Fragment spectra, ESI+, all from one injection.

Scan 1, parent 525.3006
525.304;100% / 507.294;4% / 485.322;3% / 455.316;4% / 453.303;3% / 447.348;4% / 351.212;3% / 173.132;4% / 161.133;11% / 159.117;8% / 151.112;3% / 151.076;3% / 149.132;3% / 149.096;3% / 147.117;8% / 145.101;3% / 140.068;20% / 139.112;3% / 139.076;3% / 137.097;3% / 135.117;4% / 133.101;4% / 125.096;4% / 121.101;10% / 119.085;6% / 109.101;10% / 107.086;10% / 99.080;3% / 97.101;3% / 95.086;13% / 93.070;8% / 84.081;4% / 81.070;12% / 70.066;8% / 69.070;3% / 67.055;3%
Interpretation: Small ions: 173.132 C13H17+, 161.133 C12H17+, 159.117 C12H15+, 149.132 C11H17+, 147.117 C11H15+, 145.101 C11H13+, 137.097 C9H13O+, 135.117 C10H15+, 119.085 C9H11+, 109.101 C8H13+, 107.086 C8H11+, 97.101 C7H13+, 95.086 C7H11+, 93.070 C7H9+, 84.081 C5H10N+, 81.070 C6H9+, 70.066 C4H8N+, 69.070 C5H9+, 67.055 C5H7+. RT = 4.0 min

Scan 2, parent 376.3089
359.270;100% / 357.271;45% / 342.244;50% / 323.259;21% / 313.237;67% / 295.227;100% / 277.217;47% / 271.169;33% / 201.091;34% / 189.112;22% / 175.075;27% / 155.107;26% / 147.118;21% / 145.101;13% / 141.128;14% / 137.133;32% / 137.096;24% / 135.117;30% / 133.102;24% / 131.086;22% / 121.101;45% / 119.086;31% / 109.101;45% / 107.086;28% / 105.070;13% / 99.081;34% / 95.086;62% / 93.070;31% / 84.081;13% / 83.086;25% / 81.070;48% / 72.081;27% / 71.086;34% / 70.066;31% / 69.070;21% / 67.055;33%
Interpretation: Small ions: 147.118 C11H15+, 145.101 C11H13+, 137.133 C10H17+, 135.117 C10H15+, 131.086 C10H11+, 119.086 C9H11+, 109.101 C8H13+, 107.086 C8H11+, 105.070 C8H9+, 95.086 C7H11+, 93.070 C7H9+, 84.081 C5H10N+, 83.086 C6H11+, 81.070 C6H9+, 72.081 C4H10N+, 71.086 C5H11+, 70.066 C4H8N+, 69.070 C5H9+, 67.055 C5H7+. RT = 4.2 min

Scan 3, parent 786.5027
458.371;20% / 457.368;57% (C30H49O3+) / 440.363;31% / 439.358;100% (C30H47O2+) / 421.347;53% (C30H45O+) / 381.315;22% (C27H41O+) / 280.236;21% / 279.232;89% (C18H31O2+) / 215.180;30% (C16H23+) / 207.174;40% (C14H23O+) / 203.180;23% (C15H23+) / 201.164;21% (C15H21+) / 189.164;33% (C14H21+) / 187.148;17% (C14H19+) / 177.164;33% (C13H21+) / 175.148;31% (C13H19+) / 161.133;25% (C12H17+) / 159.117;20% (C12H15+) / 149.133;32% (C11H17+) / 147.117;26% (C11H15+) / 145.050;39% (C6H9O4+) / 135.117;25% (C10H15+) / 133.101;23% / 133.049;30% (C5H9O4+) / 127.039;34% (C6H7O3+) / 123.117;25% (C9H15+) / 121.101;22% / 115.039;29% (C5H7O3+) / 109.102;36% (C8H13+) / 97.029;58% (C5H5O2+) / 95.086;63% (C7H11+) / 85.029;78% (C4H5O2+) / 81.070;44% (C6H9+) / 73.029;22% (C3H5O2+) / 69.034;24% (C4H5O+) / 67.055;19% (C5H7+)
Interpretation: C41H72NO13+; most likely C41H68O13 as [M+NH4]+. No structure assigned. Likely class: Prenol lipids. This scan alone may not settle the call. RT = 4.2 min

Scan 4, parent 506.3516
506.348;46% (C29H48NO6+ (precursor)) / 407.294;42% (C28H39O2+ loss of CH9NO4) / 373.275;31% (C24H37O3+) / 355.264;62% (C24H35O2+) / 217.159;37% (C15H21O+) / 215.145;32% / 209.153;44% (C13H21O2+) / 203.143;34% (C14H19O+) / 201.164;30% (C15H21+) / 199.148;30% (C15H19+) / 193.159;56% (C13H21O+) / 191.143;100% (C13H19O+) / 189.164;33% (C14H21+) / 187.148;69% (C14H19+) / 175.148;99% (C13H19+) / 173.133;93% (C13H17+) / 171.117;29% (C13H15+) / 161.133;91% (C12H17+) / 159.117;71% (C12H15+) / 157.101;32% (C12H13+) / 149.133;44% (C11H17+) / 147.117;65% (C11H15+) / 145.101;54% (C11H13+) / 135.117;43% (C10H15+) / 133.101;75% / 131.086;31% (C10H11+) / 123.081;37% (C8H11O+) / 121.101;66% / 119.086;69% (C9H11+) / 111.081;31% (C7H11O+) / 109.101;50% (C8H13+) / 107.086;59% (C8H11+) / 105.070;42% (C8H9+) / 95.086;89% (C7H11+) / 93.070;35% (C7H9+) / 81.070;72% (C6H9+)
Interpretation: C29H48NO6+; most likely C29H44O6 as [M+NH4]+. No structure assigned. This scan alone may not settle the call. RT = 4.0 min

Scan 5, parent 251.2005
251.203;87% (C16H27O2+ (precursor)) / 233.191;29% (C16H25O+ loss of H2O) / 233.155;7% / 215.180;20% (C16H23+ loss of 2 H2O) / 159.117;16% / 152.006;6% / 151.112;12% (C10H15O+) / 149.133;11% (C11H17+) / 145.101;13% / 135.117;22% (C10H15+) / 133.101;21% / 132.102;16% / 131.085;12% (C10H11+) / 125.096;7% (C8H13O+) / 123.117;39% (C9H15+) / 121.102;27% / 119.086;6% (C9H11+) / 111.081;5% (C7H11O+) / 109.101;66% (C8H13+) / 107.085;22% (C8H11+) / 105.070;5% (C8H9+) / 104.107;100% / 97.101;12% (C7H13+) / 97.065;15% (C6H9O+) / 96.089;6% / 95.086;86% (C7H11+) / 93.070;23% (C7H9+) / 91.054;11% (C7H7+) / 83.086;14% (C6H11+) / 81.070;82% (C6H9+) / 79.055;18% (C6H7+) / 69.070;28% (C5H9+) / 67.055;52% (C5H7+) / 60.053;6% / 59.050;29% (C3H7O+) / 55.055;11% (C4H7+)
Interpretation: Composition C16H27O2+; not identified further. RT = 4.1 min

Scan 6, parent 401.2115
401.213;6% (C19H33N2O5S+ (precursor)) / 319.225;14% (C15H31N2O5+ loss of C4H2S) / 315.173;5% (C15H27N2O3S+ loss of C4H6O2) / 309.171;23% / 308.168;100% (C17H26NO2S+ loss of C2H7NO3) / 281.177;10% / 280.173;53% (C16H26NOS+) / 279.230;6% / 262.180;15% (C16H24NO2+) / 239.147;7% (C14H23OS+) / 223.189;13% / 223.169;9% (C14H23O2+) / 222.186;92% (C14H24NO+) / 179.049;18% / 162.022;15% (C5H8NO3S+) / 155.143;14% (C10H19O+) / 154.032;8% (C7H8NOS+) / 145.061;18% (C5H9N2O3+) / 139.021;9% (C7H7OS+) / 137.133;6% (C10H17+) / 135.117;5% (C10H15+) / 123.117;6% (C9H15+) / 121.101;6% / 116.017;7% (C4H6NOS+) / 109.101;8% (C8H13+) / 104.071;6% (C4H10NO2+) / 95.086;24% (C7H11+) / 93.070;5% (C7H9+) / 86.060;5% (C4H8NO+) / 81.070;23% (C6H9+) / 76.022;6% (C2H6NS+) / 71.086;7% (C5H11+) / 70.065;7% (C4H8N+) / 69.070;5% (C5H9+) / 67.055;14% (C5H7+) / 57.070;5% (C4H9+)
Interpretation: C19H33N2O5S+; most likely C19H32N2O5S as [M+H]+. No structure assigned. Likely class: Carboxylic acids and derivatives. RT = 4.1 min

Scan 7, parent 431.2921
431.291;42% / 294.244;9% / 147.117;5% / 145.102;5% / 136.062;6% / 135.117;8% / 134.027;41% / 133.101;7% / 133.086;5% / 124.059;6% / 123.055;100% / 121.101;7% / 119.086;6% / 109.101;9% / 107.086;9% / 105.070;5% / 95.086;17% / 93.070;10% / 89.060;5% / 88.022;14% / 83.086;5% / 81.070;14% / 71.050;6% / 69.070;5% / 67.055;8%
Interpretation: Composition C28H40NaO2+; not identified further. This ion alone may not settle the call. Some main peaks are unassigned, so the spectrum may be mixed. RT = 4.1 min

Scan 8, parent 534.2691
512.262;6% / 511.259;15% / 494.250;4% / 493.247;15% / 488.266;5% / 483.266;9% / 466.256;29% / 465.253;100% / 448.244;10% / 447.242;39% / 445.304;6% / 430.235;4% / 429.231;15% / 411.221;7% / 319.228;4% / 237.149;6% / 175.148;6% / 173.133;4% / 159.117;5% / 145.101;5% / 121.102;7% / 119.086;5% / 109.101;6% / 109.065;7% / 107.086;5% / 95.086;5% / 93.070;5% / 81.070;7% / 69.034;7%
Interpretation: Small ions: 159.117 C12H15+, 119.086 C9H11+, 109.101 C8H13+, 107.086 C8H11+, 81.070 C6H9+, 69.034 C4H5O+. RT = 4.1 min

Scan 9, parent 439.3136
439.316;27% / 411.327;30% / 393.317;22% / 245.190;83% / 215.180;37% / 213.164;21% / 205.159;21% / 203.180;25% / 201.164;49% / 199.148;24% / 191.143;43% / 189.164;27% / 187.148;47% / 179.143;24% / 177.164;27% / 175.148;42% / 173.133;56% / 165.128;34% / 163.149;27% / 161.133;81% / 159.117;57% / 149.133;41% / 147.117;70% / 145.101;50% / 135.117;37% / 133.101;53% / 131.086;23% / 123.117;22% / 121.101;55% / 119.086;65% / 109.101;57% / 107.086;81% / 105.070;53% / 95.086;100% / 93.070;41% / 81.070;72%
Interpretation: Small ions: 173.133 C13H17+, 163.149 C12H19+, 161.133 C12H17+, 159.117 C12H15+, 149.133 C11H17+, 147.117 C11H15+, 145.101 C11H13+, 135.117 C10H15+, 131.086 C10H11+, 123.117 C9H15+, 119.086 C9H11+, 109.101 C8H13+, 107.086 C8H11+, 105.070 C8H9+, 95.086 C7H11+, 93.070 C7H9+, 81.070 C6H9+. RT = 4.0 min

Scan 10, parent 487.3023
469.293;31% (C29H41O5+ loss of H2O) / 423.289;34% (C28H39O3+ loss of CH2O2 + H2O) / 405.279;26% (C28H37O2+ loss of CH6O4) / 373.274;26% (C24H37O3+) / 245.154;41% (C16H21O2+) / 233.154;40% (C15H21O2+) / 231.138;28% (C15H19O2+) / 219.138;20% (C14H19O2+) / 217.124;19% (C14H17O2+) / 213.164;20% (C16H21+) / 201.164;42% (C15H21+) / 199.148;71% (C15H19+) / 189.164;23% (C14H21+) / 187.148;99% (C14H19+) / 185.133;52% (C14H17+) / 175.148;33% (C13H19+) / 173.133;77% (C13H17+) / 171.117;47% (C13H15+) / 163.148;24% (C12H19+) / 161.133;100% (C12H17+) / 159.117;88% (C12H15+) / 157.101;41% (C12H13+) / 149.133;26% (C11H17+) / 147.117;49% (C11H15+) / 145.101;61% (C11H13+) / 135.117;24% (C10H15+) / 133.101;60% / 131.086;26% (C10H11+) / 121.101;37% / 119.086;64% (C9H11+) / 109.101;29% (C8H13+) / 107.086;44% (C8H11+) / 105.070;29% (C8H9+) / 95.086;59% (C7H11+) / 93.070;23% (C7H9+) / 81.070;33% (C6H9+)
Interpretation: Tentative composition C29H43O6+. This scan alone may not settle the call. RT = 4.1 min

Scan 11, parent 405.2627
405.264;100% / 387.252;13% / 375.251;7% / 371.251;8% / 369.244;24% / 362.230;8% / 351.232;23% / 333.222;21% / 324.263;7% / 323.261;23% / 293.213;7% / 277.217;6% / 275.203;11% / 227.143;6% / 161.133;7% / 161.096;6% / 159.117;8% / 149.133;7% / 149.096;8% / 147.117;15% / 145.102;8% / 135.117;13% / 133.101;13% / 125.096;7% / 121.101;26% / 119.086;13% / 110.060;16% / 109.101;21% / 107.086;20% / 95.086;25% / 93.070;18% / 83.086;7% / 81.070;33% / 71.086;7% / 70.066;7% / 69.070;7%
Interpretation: Precursor loses H2O to 387.252, 3 H2O to 351.232. Small ions: 161.133 C12H17+, 159.117 C12H15+, 149.133 C11H17+, 147.117 C11H15+, 145.102 C11H13+, 135.117 C10H15+, 125.096 C8H13O+, 119.086 C9H11+, 109.101 C8H13+, 107.086 C8H11+, 95.086 C7H11+, 93.070 C7H9+, 83.086 C6H11+, 81.070 C6H9+, 71.086 C5H11+, 70.066 C4H8N+, 69.070 C5H9+. RT = 4.1 min

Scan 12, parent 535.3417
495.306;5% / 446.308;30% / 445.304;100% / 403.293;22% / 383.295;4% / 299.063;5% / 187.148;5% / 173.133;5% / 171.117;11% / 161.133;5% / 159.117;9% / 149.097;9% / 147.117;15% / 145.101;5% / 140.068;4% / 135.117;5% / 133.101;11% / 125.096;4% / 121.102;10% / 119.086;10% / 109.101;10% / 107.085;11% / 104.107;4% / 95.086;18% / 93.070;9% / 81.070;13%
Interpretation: Small ions: 173.133 C13H17+, 171.117 C13H15+, 161.133 C12H17+, 159.117 C12H15+, 149.097 C10H13O+, 147.117 C11H15+, 135.117 C10H15+, 119.086 C9H11+, 109.101 C8H13+, 107.085 C8H11+, 95.086 C7H11+, 93.070 C7H9+, 81.070 C6H9+. Ranked ion formulas (unconfirmed): C26H51N2O7S+ 0.23. RT = 4.1 min

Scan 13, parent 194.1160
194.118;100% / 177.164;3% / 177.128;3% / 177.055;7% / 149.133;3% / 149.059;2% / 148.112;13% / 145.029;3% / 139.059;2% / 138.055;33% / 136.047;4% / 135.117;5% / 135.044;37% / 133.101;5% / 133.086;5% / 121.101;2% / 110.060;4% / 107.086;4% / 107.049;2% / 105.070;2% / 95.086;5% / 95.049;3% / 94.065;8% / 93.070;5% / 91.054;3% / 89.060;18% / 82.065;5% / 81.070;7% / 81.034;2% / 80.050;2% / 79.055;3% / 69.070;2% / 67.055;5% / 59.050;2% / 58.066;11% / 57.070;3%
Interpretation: Small ions: 148.112 C10H14N+, 135.117 C10H15+, 107.086 C8H11+, 105.070 C8H9+, 95.086 C7H11+, 94.065 C6H8N+, 93.070 C7H9+, 91.054 C7H7+, 89.060 C4H9O2+, 82.065 C5H8N+, 81.070 C6H9+, 80.050 C5H6N+, 79.055 C6H7+, 69.070 C5H9+, 67.055 C5H7+, 59.050 C3H7O+, 58.066 C3H8N+, 57.070 C4H9+. RT = 4.1 min

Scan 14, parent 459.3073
201.164;32% (C15H21+) / 199.148;43% (C15H19+) / 189.164;36% (C14H21+) / 187.148;68% (C14H19+) / 185.133;44% (C14H17+) / 177.165;24% (C13H21+) / 177.128;25% (C12H17O+) / 176.152;24% / 175.149;41% (C13H19+) / 174.136;18% / 173.133;64% (C13H17+) / 171.117;24% (C13H15+) / 163.148;27% (C12H19+) / 162.136;18% / 161.133;51% (C12H17+) / 159.117;56% (C12H15+) / 157.101;24% (C12H13+) / 149.133;44% (C11H17+) / 149.096;21% (C10H13O+) / 147.117;56% (C11H15+) / 145.101;50% (C11H13+) / 135.117;41% (C10H15+) / 133.101;53% / 123.117;26% (C9H15+) / 121.101;56% / 119.086;58% (C9H11+) / 111.080;26% (C7H11O+) / 109.101;53% (C8H13+) / 107.086;59% (C8H11+) / 105.070;38% (C8H9+) / 96.089;22% / 95.086;100% (C7H11+) / 93.070;29% (C7H9+) / 81.070;59% (C6H9+) / 69.070;19% (C5H9+) / 67.055;22% (C5H7+)
Interpretation: C26H44NaO5+; most likely C26H44O5 as [M+Na]+. No structure assigned. This ion alone may not settle the call. RT = 4.1 min

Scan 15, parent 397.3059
397.310;34% (C22H41N2O4+ (precursor)) / 380.342;24% / 380.299;17% / 379.333;91% / 379.295;42% (C22H39N2O3+ loss of H2O) / 362.292;12% (C22H38N2O2+•) / 361.285;61% (C22H37N2O2+ loss of 2 H2O) / 279.232;28% (C18H31O2+) / 257.190;16% / 229.196;12% / 161.133;21% (C12H17+) / 159.117;18% (C12H15+) / 149.133;28% (C11H17+) / 148.004;19% / 147.117;15% (C11H15+) / 145.102;13% (C11H13+) / 135.117;20% (C10H15+) / 133.101;25% / 131.086;16% (C10H11+) / 121.101;23% / 119.086;21% (C9H11+) / 109.102;27% (C8H13+) / 107.086;17% (C8H11+) / 105.070;16% (C8H9+) / 104.107;15% (C5H14NO+) / 95.086;41% (C7H11+) / 93.070;18% (C7H9+) / 88.076;17% (C4H10NO+) / 87.092;18% (C4H11N2+) / 86.097;70% (C5H12N+) / 86.060;13% (C4H8NO+) / 84.081;54% (C5H10N+) / 81.070;37% (C6H9+) / 70.066;100% (C4H8N+) / 69.070;28% (C5H9+) / 67.055;21% (C5H7+)
Interpretation: Tentative composition C22H41N2O4+. This scan alone may not settle the call. RT = 4.0 min

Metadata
Sample origin: Mus musculus
Acquired on: Q Exactive
Method: C18 UHPLC, Q Exactive, positive mode
Material: feces
Strain: C57BL/6N
Title: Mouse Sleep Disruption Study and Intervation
Keywords: Sleep Disruption
Accession: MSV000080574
